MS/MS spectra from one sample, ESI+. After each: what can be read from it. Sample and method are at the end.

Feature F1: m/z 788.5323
81.070 56 C6H9+
252.269 55 C17H34N+
264.269 49 C18H34N+
282.279 999 C18H36NO+
300.290 162 C18H38NO2+
357.279 56 C24H37O2+
358.280 105
359.285 85
360.290 34
What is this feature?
Tentatively the lipid SHexCer 36:2;O2 (C42H79NO11S, [M+H-H2O]+). tR 5.3 min.

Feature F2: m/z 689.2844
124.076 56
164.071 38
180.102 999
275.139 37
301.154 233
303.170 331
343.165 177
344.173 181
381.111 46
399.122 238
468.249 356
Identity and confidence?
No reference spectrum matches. Ranked ion formulas (unconfirmed): C41H41N2O8+ (score 0.09, explains 90%). Small ions: 124.076 C7H10NO+. tR 4.7 min.

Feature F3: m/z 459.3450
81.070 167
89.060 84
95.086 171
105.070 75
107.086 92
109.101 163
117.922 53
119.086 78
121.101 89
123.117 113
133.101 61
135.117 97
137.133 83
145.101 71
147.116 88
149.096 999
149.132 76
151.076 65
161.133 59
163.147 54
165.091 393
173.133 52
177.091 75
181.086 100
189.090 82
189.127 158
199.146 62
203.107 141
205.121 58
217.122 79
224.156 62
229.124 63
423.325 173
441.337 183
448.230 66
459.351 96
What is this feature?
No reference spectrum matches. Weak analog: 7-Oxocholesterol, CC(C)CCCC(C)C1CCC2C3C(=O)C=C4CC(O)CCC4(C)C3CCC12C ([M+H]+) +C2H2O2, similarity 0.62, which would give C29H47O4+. Ranked ion formulas (unconfirmed): C29H47O4+ (score 0.88, explains 92%). Assuming C29H47O4+: assigned ions: 441.337 C29H45O3+, 423.325 C29H43O2+, 217.122 C14H17O2+, 203.107 C13H15O2+, 189.127 C13H17O+, 189.090 C12H13O2+, 181.086 C10H13O3+, 177.091 C11H13O2+, 173.133 C13H17+, 165.091 C10H13O2+, 163.147 C12H19+, 161.133 C12H17+, 151.076 C9H11O2+, 149.132 C11H17+, 149.096 C10H13O+, 147.116 C11H15+, 145.101 C11H13+, 137.133 C10H17+, 135.117 C10H15+, 133.101 C10H13+, 123.117 C9H15+, 119.086 C9H11+, 109.101 C8H13+, 107.086 C8H11+, 105.070 C8H9+, 95.086 C7H11+, 81.070 C6H9+. Mass differences fit 2 H2O to 423.325. tR 5.4 min.

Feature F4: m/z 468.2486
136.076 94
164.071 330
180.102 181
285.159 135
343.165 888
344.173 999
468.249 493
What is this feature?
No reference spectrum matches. Ranked ion formulas (unconfirmed): C26H34N3O5+ (score 0.84, explains 92%). Top candidate: [M+H]+ of C26H33N3O5. Assuming C26H34N3O5+: assigned ions: 343.165 C19H23N2O4+, 285.159 C17H21N2O2+, 180.102 C10H14NO2+, 164.071 C9H10NO2+, 136.076 C8H10NO+. tR 5.3 min.

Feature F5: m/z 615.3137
146.058 65 C7H9NNaO+
188.068 37
190.084 33
202.084 568 C10H13NNaO2+
281.162 33
282.279 39
313.152 999 C16H22N2NaO3+
325.152 334
490.230 34
615.315 260 C33H44N4NaO6+ precursor
Identity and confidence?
Likely Urobilinogen, CCC1=C(C)C(Cc2[nH]c(Cc3[nH]c(CC4NC(=O)C(C)=C4CC)c(C)c3CCC(=O)O)c(CCC(=O)O)c2C)NC1=O (C33H44N4O6, [M+Na]+). Class: Tetrapyrroles and derivatives. tR 5.2 min.
Chance of each structure for C33H44N4O6 [M+Na]+: Urobilinogen, CCC1=C(C)C(Cc2[nH]c(Cc3[nH]c(CC4NC(=O)C(C)=C4CC)c(C)c3CCC(=O)O)c(CCC(=O)O)c2C)NC1=O (0.74); CCC1=C(C)C(Cc2[nH]c(Cc3[nH]c(CC4NC(=O)C(CC)=C4C)c(C)c3CCC(=O)O)c(CCC(=O)O)c2C)NC1=O (0.08); something else (0.18)

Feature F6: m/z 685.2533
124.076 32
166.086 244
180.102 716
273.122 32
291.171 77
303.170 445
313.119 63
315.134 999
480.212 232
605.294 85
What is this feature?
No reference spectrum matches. Ranked ion formulas (unconfirmed): C33H41N4O10S+ (score 0.10, explains 91%). tR 5.3 min.

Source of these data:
Organism or sample type: Mus musculus
Mass spectrometer: Q Exactive
Study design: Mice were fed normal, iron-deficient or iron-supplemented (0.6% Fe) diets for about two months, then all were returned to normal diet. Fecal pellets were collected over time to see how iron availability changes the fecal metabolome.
Run details: material: feces; diet phase: returned to normal diet; time: day 96; extract: methanol-water (4:1); treatment: iron-supplemented diet (0.6% Fe); method: C18 reverse phase, ESI positive, Q Exactive, microflow; health: healthy
Study: 09182020 Mouse diet study microflow
